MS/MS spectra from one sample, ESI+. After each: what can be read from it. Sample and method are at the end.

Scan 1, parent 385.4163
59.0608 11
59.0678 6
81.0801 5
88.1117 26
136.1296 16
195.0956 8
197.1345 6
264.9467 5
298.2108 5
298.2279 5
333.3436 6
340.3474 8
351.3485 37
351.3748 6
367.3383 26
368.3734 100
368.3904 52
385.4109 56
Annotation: Mass differences fit NH3 to 368.3904. Small ions: 88.1117 C5H14N+, 59.0608 C2H7N2+. Formula: undetermined. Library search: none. Eluted at 321 s.

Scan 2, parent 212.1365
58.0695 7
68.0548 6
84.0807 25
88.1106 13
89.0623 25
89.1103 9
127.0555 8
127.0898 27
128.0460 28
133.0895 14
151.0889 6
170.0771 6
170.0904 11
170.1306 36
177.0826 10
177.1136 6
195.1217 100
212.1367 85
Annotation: Mass differences fit C3H6 to 170.0904. Small ions: 84.0807 C5H10N+. Possible markers: 84.0807 (lysine or pipecolate immonium). Formula: undetermined. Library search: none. Eluted at 308 s.

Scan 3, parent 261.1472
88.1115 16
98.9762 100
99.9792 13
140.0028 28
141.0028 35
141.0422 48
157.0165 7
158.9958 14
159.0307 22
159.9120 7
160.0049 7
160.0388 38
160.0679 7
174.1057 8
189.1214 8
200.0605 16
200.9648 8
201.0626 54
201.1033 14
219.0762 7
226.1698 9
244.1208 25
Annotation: Mass differences fit NH3 to 244.1208. Small ions: 88.1115 C5H14N+. Formula: undetermined. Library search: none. Eluted at 295 s.

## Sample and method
Organism or sample type: Rattus norvegicus
Treatment: untrained control
Time: 106 week of age
Material: plasma
Method: RP LC-QTOF
Sex: Female
Strain: low responder to training (LRT)
Project: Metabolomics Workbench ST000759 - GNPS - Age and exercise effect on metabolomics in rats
